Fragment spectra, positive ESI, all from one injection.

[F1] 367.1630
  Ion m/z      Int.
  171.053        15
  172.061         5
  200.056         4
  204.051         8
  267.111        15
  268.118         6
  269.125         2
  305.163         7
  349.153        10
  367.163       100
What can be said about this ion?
Ion C19H24N2NaO4+, likely [M+Na]+ of C19H24N2O4; structure open. Confidence 0.86. Observed at 199 s.
Assigned peaks: 171.053: C8H8N2NaO+; 172.061: C7H10NO4+; 200.056: C9H9N2NaO2+•; 204.051: C8H9N2NaO3+•; 267.111: C14H16N2NaO2+; 268.118: C14H17N2NaO2+•; 305.163: C18H22N2NaO+ loss of CH2O3; 349.153: C19H22N2NaO3+ loss of H2O; 367.163: C19H24N2NaO4+ precursor

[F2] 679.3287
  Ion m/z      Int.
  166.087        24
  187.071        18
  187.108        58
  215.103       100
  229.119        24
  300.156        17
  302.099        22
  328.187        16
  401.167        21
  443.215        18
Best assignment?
Candidate ion formulas, none certain: C30H51N2O15+ 0.18. Observed at 202 s.

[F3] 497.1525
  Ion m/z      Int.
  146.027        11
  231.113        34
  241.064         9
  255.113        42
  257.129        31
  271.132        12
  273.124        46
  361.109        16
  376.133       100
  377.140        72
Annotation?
Tentative composition C21H29N4O6S2+. Confidence 0.54. Observed at 202 s.
Assigned peaks: 146.027: C5H8NO2S+; 231.113: C13H15N2O2+; 376.133: C18H22N3O4S+; 377.140: C18H23N3O4S+•

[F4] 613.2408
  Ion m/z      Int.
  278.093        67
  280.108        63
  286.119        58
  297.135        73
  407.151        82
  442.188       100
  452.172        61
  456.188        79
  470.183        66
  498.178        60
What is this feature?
Unassigned. Observed at 203 s.

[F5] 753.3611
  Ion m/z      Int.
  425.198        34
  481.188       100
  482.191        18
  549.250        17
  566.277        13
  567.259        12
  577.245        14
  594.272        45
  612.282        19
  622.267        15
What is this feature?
Tentative composition C41H49N6O8+. Confidence 0.56. Observed at 203 s.
Assigned peaks: 577.245: C34H33N4O5+; 594.272: C34H36N5O5+; 612.282: C34H38N5O6+; 622.267: C35H36N5O6+

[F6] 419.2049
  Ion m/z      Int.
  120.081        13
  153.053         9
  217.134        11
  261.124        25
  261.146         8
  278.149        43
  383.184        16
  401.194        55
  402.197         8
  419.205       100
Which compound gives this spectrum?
Losses from the precursor: H2O to 401.194, 2 H2O to 383.184. Low-mass fragments fit 120.081 C8H10N+. Observed at 205 s.

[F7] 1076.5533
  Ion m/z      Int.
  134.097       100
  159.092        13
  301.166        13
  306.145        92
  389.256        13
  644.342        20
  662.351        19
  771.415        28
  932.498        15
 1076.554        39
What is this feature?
Low-mass fragments fit 159.092 C10H11N2+, 134.097 C9H12N+. Observed at 218 s.

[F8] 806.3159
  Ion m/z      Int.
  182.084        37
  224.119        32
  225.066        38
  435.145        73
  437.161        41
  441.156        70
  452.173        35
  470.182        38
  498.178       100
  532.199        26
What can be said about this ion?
Not annotated. Observed at 218 s.

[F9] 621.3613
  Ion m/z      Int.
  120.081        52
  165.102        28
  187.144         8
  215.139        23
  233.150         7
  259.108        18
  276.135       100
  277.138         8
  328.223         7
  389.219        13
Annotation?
Ion C30H49N6O8+, likely [M+H]+ of C30H48N6O8; structure open. Confidence 0.78. Observed at 226 s.
Assigned peaks: 120.081: C8H10N+; 165.102: C9H13N2O+; 187.144: C9H19N2O2+; 215.139: C10H19N2O3+; 233.150: C10H21N2O4+; 259.108: C14H15N2O3+; 276.135: C14H18N3O3+; 328.223: C16H30N3O4+

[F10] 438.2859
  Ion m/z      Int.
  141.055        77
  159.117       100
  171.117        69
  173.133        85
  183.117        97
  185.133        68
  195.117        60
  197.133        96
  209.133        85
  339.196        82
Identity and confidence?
Ion C24H40NO6+, likely [M+NH4]+ of C24H36O6; structure open. Confidence 0.86. Observed at 231 s.
Assigned peaks: 141.055: C7H9O3+; 159.117: C12H15+; 171.117: C13H15+; 173.133: C13H17+; 183.117: C14H15+; 185.133: C14H17+; 195.117: C15H15+; 197.133: C15H17+; 209.133: C16H17+; 339.196: C22H27O3+ loss of C2H13NO3

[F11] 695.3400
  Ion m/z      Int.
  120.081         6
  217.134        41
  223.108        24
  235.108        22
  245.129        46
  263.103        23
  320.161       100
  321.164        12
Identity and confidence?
Low-mass fragments fit 120.081 C8H10N+. Observed at 232 s.

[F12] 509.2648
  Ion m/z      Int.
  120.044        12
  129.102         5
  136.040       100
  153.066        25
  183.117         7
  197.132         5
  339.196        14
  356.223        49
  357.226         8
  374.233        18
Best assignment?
Ion C29H37N2O6+, likely [M+H]+ of C29H36N2O6; structure open. Confidence 0.84. Observed at 232 s.
Assigned peaks: 120.044: C7H6NO+; 129.102: C6H13N2O+; 136.040: C7H6NO2+; 153.066: C7H9N2O2+; 183.117: C14H15+; 197.132: C15H17+; 339.196: C22H27O3+; 356.223: C22H30NO3+; 374.233: C22H32NO4+

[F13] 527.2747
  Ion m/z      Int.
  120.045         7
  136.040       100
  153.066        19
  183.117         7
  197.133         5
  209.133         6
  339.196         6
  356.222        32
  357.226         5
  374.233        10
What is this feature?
Tentative composition C29H39N2O7+. Confidence 0.80. Observed at 233 s.
Assigned peaks: 120.045: C7H6NO+; 136.040: C7H6NO2+; 153.066: C7H9N2O2+; 183.117: C14H15+; 197.133: C15H17+; 209.133: C16H17+; 339.196: C22H27O3+; 356.222: C22H30NO3+; 374.233: C22H32NO4+

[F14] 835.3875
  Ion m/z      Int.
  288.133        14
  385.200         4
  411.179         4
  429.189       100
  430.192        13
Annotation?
Tentative composition C44H60NaO14+. Confidence 0.69. Observed at 236 s.
Assigned peaks: 288.133: C15H21NaO4+•; 411.179: C22H28NaO6+; 429.189: C22H30NaO7+

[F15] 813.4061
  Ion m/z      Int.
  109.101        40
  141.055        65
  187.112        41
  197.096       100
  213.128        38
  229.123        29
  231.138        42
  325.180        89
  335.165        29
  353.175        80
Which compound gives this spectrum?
Tentative composition C44H61O14+. Confidence 0.83. Observed at 236 s.
Assigned peaks: 109.101: C8H13+; 141.055: C7H9O3+; 187.112: C13H15O+; 197.096: C14H13O+; 213.128: C15H17O+; 229.123: C15H17O2+; 231.138: C15H19O2+; 325.180: C21H25O3+; 335.165: C22H23O3+; 353.175: C22H25O4+

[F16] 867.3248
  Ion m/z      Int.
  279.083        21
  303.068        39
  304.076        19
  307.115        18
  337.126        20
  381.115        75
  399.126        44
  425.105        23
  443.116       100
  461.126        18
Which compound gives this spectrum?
Tentative composition C40H52N4NaO16+. This ion alone may not settle the call. Confidence 0.62. Observed at 237 s.

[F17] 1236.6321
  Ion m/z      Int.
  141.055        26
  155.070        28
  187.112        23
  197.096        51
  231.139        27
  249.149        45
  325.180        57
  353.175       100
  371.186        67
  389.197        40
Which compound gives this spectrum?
Low-mass fragments fit 155.070 C8H11O3+, 141.055 C7H9O3+. Observed at 238 s.

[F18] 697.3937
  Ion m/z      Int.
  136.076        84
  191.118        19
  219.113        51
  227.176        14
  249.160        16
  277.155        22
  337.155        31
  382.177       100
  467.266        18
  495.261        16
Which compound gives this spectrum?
Low-mass fragments fit 136.076 C8H10NO+. Observed at 240 s.

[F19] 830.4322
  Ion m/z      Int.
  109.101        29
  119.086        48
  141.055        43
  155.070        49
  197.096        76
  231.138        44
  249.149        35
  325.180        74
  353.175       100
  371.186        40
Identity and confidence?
Tentative composition C44H64NO14+. This ion alone may not settle the call. Confidence 0.67. Observed at 241 s.
Assigned peaks: 109.101: C8H13+; 119.086: C9H11+; 141.055: C7H9O3+; 155.070: C8H11O3+; 197.096: C14H13O+; 231.138: C15H19O2+; 249.149: C15H21O3+; 325.180: C21H25O3+; 353.175: C22H25O4+; 371.186: C22H27O5+

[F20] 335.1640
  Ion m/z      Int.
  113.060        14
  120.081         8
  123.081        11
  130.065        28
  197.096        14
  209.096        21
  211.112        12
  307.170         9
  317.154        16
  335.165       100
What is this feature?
Losses from the precursor: H2O to 317.154, CO to 307.170. Low-mass fragments fit 130.065 C9H8N+, 123.081 C8H11O+, 120.081 C8H10N+, 113.060 C6H9O2+. Candidate ion formulas, none certain: C14H27N2O5S+ 0.20. Observed at 242 s.

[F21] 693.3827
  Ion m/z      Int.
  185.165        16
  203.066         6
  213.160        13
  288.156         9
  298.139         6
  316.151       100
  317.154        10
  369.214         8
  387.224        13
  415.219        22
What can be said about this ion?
Tentative composition C33H53N6O10+. Confidence 0.81. Observed at 243 s.
Assigned peaks: 185.165: C10H21N2O+; 203.066: C7H11N2O5+; 213.160: C11H21N2O2+; 288.156: C12H22N3O5+; 298.139: C13H20N3O5+; 316.151: C13H22N3O6+; 369.214: C17H29N4O5+; 415.219: C18H31N4O7+

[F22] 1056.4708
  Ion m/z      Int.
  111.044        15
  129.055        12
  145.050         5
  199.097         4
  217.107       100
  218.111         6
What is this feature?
Low-mass fragments fit 145.050 C6H9O4+, 129.055 C6H9O3+, 111.044 C6H7O2+. Observed at 246 s.

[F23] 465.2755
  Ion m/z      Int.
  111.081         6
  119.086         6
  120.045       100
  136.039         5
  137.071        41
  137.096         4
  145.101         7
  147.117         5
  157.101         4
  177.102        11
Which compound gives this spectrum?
Tentative composition C28H37N2O4+. Confidence 0.72. Observed at 248 s.
Assigned peaks: 111.081: C7H11O+; 119.086: C9H11+; 120.045: C7H6NO+; 136.039: C7H6NO2+; 137.071: C7H9N2O+; 137.096: C9H13O+; 145.101: C11H13+; 147.117: C11H15+; 157.101: C12H13+; 177.102: C10H13N2O+

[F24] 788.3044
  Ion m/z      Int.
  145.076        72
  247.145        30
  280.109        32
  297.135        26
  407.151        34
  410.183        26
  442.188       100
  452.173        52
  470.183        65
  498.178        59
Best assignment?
Low-mass fragments fit 145.076 C9H9N2+. Observed at 250 s.

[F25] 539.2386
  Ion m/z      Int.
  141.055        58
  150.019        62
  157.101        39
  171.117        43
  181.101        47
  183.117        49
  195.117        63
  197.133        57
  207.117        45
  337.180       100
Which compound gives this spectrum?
Tentative composition C29H35N2O8+. This ion alone may not settle the call. Confidence 0.69. Observed at 255 s.
Assigned peaks: 141.055: C7H9O3+; 150.019: C7H4NO3+; 157.101: C12H13+; 171.117: C13H15+; 181.101: C14H13+; 183.117: C14H15+; 195.117: C15H15+; 197.133: C15H17+; 207.117: C16H15+; 337.180: C22H25O3+

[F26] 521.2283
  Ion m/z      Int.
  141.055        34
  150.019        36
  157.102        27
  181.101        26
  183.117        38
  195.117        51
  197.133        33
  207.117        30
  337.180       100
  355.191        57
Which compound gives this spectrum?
Tentative composition C29H33N2O7+. Confidence 0.72. Observed at 256 s.
Assigned peaks: 141.055: C7H9O3+; 150.019: C7H4NO3+; 157.102: C12H13+; 181.101: C14H13+; 183.117: C14H15+; 195.117: C15H15+; 197.133: C15H17+; 207.117: C16H15+; 337.180: C22H25O3+; 355.191: C22H27O4+

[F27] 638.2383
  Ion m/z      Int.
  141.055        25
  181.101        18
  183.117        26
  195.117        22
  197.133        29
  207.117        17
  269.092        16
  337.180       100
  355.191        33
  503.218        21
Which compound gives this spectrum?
Low-mass fragments fit 141.055 C7H9O3+. Candidate ion formulas, none certain: C29H40N3O11S+ 0.13. Observed at 265 s.

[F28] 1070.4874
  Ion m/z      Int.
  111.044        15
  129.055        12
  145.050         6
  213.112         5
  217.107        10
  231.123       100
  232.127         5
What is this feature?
Low-mass fragments fit 145.050 C6H9O4+, 129.055 C6H9O3+, 111.044 C6H7O2+. Observed at 266 s.

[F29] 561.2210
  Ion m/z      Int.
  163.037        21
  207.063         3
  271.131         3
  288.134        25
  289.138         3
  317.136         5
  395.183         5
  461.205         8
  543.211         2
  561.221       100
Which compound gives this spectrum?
Candidate ion formulas, none certain: C29H34N2NaO8+ 0.47. Observed at 267 s.

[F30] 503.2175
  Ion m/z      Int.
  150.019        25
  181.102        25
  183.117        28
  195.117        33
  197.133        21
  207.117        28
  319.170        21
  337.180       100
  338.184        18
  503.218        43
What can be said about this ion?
Tentative composition C29H31N2O6+. Confidence 0.53. Observed at 268 s.
Assigned peaks: 150.019: C7H4NO3+; 181.102: C14H13+; 183.117: C14H15+; 195.117: C15H15+; 197.133: C15H17+; 207.117: C16H15+; 319.170: C22H23O2+; 337.180: C22H25O3+; 503.218: C29H31N2O6+ precursor

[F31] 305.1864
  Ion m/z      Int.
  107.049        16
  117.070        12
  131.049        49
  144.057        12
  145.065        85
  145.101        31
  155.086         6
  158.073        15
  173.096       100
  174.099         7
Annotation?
Ion C17H25N2O3+, likely [M+H]+ of C17H24N2O3; structure open. Confidence 0.84. Observed at 268 s.
Assigned peaks: 107.049: C7H7O+; 117.070: C9H9+; 131.049: C9H7O+; 144.057: C10H8O+•; 145.065: C10H9O+; 145.101: C11H13+; 155.086: C12H11+; 158.073: C11H10O+•; 173.096: C12H13O+

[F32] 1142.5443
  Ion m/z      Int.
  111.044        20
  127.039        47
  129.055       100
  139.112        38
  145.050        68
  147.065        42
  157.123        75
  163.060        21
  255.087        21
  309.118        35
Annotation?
Low-mass fragments fit 163.060 C6H11O5+, 157.123 C9H17O2+, 147.065 C6H11O4+, 145.050 C6H9O4+, 139.112 C9H15O+, 129.055 C6H9O3+, 127.039 C6H7O3+, 111.044 C6H7O2+. Observed at 288 s.

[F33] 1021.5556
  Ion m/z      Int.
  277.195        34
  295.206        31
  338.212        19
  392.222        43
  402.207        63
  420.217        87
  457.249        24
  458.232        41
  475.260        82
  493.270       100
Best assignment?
Tentative composition C58H77N4O12+. Confidence 0.53. Observed at 288 s.
Assigned peaks: 277.195: C21H25+; 295.206: C21H27O+; 338.212: C22H28NO2+; 392.222: C25H30NO3+; 402.207: C26H28NO3+; 420.217: C26H30NO4+; 457.249: C29H33N2O3+; 458.232: C29H32NO4+

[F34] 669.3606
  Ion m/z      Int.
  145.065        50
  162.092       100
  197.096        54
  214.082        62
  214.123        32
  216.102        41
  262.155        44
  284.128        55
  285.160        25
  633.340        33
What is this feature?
Losses from the precursor: 2 H2O to 633.340. Observed at 313 s.

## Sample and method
Organism or sample type: Lysobacter sp. YR284
Acquired on: Q Exactive
Preparation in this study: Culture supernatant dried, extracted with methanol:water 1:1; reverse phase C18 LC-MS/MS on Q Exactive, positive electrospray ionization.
Strain: Lysobacter sp. YR284
Extract: methanol-water (1:1)
Material: culture supernatant
Medium: R2A
Method: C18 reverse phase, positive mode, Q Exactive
Title: Populus trees 153 microbial isolates
